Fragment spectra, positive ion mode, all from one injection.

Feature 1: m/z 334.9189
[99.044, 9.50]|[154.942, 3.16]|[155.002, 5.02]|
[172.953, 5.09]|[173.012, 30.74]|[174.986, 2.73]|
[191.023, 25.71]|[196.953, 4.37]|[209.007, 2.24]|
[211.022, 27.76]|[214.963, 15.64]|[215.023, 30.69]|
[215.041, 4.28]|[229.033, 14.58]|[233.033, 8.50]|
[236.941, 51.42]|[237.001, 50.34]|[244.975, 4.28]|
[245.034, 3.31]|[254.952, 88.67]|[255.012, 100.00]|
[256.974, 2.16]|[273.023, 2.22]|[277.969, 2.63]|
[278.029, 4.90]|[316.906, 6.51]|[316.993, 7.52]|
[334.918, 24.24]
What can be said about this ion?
Likely inorganic or metal-containing ion. This scan alone may not settle the call. Observed at 0.4 min.

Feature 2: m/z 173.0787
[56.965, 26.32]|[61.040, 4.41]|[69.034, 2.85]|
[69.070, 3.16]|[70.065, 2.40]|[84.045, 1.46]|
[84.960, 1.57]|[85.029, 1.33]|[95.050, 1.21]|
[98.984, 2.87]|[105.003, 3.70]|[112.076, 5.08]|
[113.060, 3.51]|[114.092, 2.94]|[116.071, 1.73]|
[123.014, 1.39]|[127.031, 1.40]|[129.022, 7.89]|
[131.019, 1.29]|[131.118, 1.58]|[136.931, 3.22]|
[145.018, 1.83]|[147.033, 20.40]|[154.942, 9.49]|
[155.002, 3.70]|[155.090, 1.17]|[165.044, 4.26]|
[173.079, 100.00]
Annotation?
Fragments: 113.060 C6H9O2+, 69.070 C5H9+. Ion formula probably C6H14NaO4+. Observed at 0.4 min.

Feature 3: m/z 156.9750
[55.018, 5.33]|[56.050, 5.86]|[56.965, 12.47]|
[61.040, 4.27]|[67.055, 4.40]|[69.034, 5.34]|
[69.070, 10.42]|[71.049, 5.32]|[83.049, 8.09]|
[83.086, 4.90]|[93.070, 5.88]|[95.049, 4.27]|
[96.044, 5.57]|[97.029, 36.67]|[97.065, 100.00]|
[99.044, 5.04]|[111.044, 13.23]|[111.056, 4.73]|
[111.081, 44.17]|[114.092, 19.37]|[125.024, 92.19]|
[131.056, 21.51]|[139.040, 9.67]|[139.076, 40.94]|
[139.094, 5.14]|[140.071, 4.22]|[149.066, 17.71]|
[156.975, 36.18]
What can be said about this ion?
Unknown. Observed at 0.4 min.

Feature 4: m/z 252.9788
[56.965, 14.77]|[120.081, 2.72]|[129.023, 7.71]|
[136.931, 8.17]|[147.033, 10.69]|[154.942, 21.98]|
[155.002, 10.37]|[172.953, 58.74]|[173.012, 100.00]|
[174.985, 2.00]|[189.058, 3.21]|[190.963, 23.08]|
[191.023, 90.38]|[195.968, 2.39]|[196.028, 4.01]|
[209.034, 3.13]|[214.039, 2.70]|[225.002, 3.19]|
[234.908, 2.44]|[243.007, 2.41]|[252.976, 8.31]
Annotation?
Likely metal adduct ion. Observed at 0.4 min.

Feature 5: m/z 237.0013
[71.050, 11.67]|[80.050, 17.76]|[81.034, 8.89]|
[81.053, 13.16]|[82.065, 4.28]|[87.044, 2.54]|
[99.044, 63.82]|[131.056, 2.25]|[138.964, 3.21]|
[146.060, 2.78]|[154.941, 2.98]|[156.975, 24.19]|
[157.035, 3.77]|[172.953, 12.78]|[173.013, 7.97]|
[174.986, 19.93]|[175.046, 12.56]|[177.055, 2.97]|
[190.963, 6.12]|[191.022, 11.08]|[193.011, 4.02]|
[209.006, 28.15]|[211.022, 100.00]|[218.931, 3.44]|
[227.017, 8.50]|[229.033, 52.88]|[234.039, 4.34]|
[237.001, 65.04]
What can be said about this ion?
Neutral losses: CO to 209.006. Small ions: 81.034 C5H5O+. Observed at 0.4 min.

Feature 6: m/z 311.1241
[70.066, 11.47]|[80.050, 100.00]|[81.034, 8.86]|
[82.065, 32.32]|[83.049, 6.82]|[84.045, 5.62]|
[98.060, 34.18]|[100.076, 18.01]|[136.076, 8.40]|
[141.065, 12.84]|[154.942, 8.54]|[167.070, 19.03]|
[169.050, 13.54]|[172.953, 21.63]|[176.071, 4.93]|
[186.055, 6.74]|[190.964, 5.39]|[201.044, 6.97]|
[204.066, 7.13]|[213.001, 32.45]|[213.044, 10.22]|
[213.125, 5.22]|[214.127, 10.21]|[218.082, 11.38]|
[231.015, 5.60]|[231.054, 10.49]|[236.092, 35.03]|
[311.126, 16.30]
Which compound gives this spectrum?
Ion formula probably C14H19N2O6+. Observed at 0.4 min.

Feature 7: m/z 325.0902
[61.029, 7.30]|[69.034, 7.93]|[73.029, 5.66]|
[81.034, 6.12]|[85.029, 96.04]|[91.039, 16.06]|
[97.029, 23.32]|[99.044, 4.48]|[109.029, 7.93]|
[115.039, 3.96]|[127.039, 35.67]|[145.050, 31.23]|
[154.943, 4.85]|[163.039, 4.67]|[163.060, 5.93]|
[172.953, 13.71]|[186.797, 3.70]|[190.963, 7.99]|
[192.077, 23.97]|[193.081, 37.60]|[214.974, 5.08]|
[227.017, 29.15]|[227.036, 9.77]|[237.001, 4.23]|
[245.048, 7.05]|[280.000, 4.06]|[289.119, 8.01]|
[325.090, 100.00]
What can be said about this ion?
Small ions: 145.050 C6H9O4+, 127.039 C6H7O3+, 97.029 C5H5O2+, 91.039 C3H7O3+, 85.029 C4H5O2+. Observed at 0.4 min.

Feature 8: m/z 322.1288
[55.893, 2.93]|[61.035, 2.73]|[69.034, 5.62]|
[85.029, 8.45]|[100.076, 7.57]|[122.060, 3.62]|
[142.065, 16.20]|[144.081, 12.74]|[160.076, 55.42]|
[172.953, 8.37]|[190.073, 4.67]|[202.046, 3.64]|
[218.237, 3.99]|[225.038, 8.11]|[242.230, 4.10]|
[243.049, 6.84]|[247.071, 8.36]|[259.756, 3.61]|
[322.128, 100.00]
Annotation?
Assigned ions: 160.076 C10H10NO+, 144.081 C10H10N+, 142.065 C10H8N+. Ion formula probably C16H20NO6+. Observed at 0.5 min.
Possible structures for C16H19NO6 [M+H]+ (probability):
Cc1ccc2c(OC3OC(CO)C(O)C(O)C3O)ccnc2c1 (20%)
Cc1ccc2nccc(OC3OC(CO)C(O)C(O)C3O)c2c1 (15%)
Cc1ccc2cc(OC3OC(CO)C(O)C(O)C3O)ccc2n1 (10%)
Cc1cccc2c(OC3OC(CO)C(O)C(O)C3O)ccnc12 (4%)
Cc1cccc2nccc(OC3OC(CO)C(O)C(O)C3O)c12 (3%)
none of these (48%)

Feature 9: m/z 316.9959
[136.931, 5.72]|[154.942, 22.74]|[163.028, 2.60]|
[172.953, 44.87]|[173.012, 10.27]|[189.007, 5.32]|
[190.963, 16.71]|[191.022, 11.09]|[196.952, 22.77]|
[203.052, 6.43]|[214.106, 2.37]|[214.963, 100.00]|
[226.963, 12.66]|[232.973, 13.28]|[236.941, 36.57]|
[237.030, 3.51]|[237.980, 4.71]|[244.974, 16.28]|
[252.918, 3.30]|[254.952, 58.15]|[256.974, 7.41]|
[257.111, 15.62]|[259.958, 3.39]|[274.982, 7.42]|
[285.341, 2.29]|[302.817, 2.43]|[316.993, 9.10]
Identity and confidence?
Likely inorganic or metal-containing ion. Observed at 0.5 min.

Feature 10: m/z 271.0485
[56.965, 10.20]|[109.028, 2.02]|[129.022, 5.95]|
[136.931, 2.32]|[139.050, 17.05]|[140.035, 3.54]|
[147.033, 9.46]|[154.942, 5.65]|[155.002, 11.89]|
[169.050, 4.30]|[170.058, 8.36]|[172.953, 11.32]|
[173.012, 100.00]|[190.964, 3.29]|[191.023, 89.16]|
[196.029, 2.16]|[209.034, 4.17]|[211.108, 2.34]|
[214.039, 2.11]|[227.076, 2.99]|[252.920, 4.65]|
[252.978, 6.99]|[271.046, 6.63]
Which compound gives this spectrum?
Likely metal adduct ion. Observed at 0.5 min.

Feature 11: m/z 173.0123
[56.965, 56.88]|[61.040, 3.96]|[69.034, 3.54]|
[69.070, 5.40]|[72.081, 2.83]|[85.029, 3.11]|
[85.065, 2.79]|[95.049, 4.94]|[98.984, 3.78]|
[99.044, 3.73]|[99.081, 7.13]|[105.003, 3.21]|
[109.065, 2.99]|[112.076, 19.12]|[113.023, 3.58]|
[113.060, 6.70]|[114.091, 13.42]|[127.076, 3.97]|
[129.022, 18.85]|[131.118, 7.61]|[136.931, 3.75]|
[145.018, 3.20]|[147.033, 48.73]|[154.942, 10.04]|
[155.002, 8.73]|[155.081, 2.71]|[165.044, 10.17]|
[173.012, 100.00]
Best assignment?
Probably not a sample metabolite as such: calcium adduct ion, CaC5H9O4+. Observed at 0.5 min.

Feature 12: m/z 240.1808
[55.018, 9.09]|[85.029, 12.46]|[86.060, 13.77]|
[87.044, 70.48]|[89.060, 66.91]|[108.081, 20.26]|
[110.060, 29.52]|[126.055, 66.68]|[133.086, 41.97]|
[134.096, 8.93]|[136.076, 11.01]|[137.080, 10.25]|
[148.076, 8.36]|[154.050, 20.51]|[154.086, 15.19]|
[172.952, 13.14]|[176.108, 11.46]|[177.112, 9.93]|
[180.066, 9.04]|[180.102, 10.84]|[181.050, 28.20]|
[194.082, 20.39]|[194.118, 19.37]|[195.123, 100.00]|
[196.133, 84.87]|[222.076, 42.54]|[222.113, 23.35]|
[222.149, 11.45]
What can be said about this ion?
Ion formula probably C10H26NO5+. Observed at 0.5 min.

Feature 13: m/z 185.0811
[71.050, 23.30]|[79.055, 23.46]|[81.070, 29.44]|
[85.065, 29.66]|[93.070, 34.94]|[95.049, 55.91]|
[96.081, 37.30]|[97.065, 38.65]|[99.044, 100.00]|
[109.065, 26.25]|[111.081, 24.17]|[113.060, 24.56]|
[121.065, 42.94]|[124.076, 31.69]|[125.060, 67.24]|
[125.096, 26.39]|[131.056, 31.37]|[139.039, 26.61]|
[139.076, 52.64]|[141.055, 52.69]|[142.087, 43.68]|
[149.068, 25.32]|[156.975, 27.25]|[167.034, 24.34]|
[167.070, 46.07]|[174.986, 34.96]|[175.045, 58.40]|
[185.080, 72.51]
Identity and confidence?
Neutral losses: H2O to 167.070, CH2O2 to 139.076, C2H4O2 to 125.060, CH2O2 + H2O to 121.065. Small ions: 141.055 C7H9O3+, 125.060 C7H9O2+, 121.065 C8H9O+, 99.044 C5H7O2+, 95.049 C6H7O+. Observed at 0.5 min.

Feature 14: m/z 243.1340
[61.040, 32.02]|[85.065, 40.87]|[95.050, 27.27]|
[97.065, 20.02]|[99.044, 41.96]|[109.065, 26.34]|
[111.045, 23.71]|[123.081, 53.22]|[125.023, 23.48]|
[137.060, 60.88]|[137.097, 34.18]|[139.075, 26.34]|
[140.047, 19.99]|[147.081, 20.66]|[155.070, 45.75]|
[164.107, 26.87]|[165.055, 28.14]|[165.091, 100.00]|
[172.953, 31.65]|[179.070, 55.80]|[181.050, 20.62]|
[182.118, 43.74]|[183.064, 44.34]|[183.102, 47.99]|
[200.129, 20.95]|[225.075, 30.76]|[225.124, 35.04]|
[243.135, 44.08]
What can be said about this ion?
Main product ions: 165.091 C10H13O2+, 137.060 C8H9O2+. Ion formula probably C11H19N2O4+. Observed at 0.5 min.

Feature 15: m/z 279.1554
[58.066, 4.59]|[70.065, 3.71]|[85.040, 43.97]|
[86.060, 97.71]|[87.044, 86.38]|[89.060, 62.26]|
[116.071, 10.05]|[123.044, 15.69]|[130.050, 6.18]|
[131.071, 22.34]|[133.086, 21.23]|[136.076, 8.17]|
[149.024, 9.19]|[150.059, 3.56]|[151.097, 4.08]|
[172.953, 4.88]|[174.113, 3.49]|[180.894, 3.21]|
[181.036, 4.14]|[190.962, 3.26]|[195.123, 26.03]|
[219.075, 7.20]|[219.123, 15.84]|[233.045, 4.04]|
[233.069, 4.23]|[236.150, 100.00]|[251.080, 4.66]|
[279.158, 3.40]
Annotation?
Ion formula probably C11H23N2O6+. Likely class: Carboxylic acids and derivatives. Observed at 0.5 min.

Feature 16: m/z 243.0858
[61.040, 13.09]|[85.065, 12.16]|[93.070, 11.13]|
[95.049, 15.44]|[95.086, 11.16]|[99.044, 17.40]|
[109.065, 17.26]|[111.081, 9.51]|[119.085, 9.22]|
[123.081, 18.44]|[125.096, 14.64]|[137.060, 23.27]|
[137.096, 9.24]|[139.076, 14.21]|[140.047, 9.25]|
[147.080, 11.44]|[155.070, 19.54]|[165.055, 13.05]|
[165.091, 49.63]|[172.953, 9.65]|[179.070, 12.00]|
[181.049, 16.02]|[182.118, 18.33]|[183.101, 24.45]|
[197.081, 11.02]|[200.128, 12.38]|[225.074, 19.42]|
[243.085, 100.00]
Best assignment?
Neutral losses: H2O to 225.074, CH2O2 to 197.081, CH2O2 + H2O to 179.070. Small ions: 155.070 C8H11O3+, 123.081 C8H11O+, 109.065 C7H9O+, 99.044 C5H7O2+, 95.049 C6H7O+. Observed at 0.5 min.

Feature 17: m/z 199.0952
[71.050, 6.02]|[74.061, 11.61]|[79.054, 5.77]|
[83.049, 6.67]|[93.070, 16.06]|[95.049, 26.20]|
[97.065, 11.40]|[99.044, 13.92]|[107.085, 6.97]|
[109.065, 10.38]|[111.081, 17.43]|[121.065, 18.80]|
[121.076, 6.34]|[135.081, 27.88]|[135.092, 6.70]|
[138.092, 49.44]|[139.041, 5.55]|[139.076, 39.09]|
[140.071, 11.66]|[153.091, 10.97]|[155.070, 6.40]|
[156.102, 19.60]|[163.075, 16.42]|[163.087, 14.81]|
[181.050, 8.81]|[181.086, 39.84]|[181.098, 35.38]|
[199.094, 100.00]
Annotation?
Ion formula probably C8H16NaO4+. Another ion of the same compound would help confirm this. Observed at 0.5 min.

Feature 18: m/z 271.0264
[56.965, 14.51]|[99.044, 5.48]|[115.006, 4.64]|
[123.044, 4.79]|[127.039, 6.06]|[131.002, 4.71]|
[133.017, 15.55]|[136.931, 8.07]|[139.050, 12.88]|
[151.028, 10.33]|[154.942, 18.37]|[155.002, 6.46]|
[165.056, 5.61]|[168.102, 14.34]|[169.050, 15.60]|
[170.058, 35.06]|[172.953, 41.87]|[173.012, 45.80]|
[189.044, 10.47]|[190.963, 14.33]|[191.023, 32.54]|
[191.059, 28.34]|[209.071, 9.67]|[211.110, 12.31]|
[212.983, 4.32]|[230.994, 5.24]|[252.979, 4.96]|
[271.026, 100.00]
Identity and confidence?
Neutral losses: HPO3 to 191.059. Small ions: 169.050 C8H9O4+, 127.039 C6H7O3+, 123.044 C7H7O2+, 99.044 C5H7O2+. Observed at 0.5 min.

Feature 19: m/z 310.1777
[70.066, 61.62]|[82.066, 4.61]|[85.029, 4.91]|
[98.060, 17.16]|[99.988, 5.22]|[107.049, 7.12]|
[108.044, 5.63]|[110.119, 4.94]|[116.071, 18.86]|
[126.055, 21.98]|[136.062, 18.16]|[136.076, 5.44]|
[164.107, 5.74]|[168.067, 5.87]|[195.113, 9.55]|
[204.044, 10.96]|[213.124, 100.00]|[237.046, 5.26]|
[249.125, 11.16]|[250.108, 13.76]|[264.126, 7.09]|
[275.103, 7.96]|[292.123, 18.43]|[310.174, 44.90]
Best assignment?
[M+H]+ of C15H23N3O4; probably Pro-Pro-Pro, O=C(O)C1CCCN1C(=O)C1CCCN1C(=O)C1CCCN1 or a near isomer. Likely class: Polypeptides. Observed at 0.6 min.
Possible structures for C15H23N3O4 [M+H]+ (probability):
Pro-Pro-Pro, O=C(O)C1CCCN1C(=O)C1CCCN1C(=O)C1CCCN1 (75%)
none of these (25%)

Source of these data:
Sample origin: Homo sapiens
MS platform: Q Exactive
Study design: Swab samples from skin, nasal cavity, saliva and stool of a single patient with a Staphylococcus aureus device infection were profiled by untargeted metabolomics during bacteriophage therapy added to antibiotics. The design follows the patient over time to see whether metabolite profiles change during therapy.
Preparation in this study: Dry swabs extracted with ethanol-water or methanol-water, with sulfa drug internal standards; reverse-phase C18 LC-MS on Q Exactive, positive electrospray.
Clinical group: Staphylococcus aureus device infection
Material: saliva swab
Extract: methanol-water (4:1)
Time: day 11
Method: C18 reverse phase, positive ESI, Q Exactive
Treatment: bacteriophage therapy with antibiotics
Study: Bacteriophage
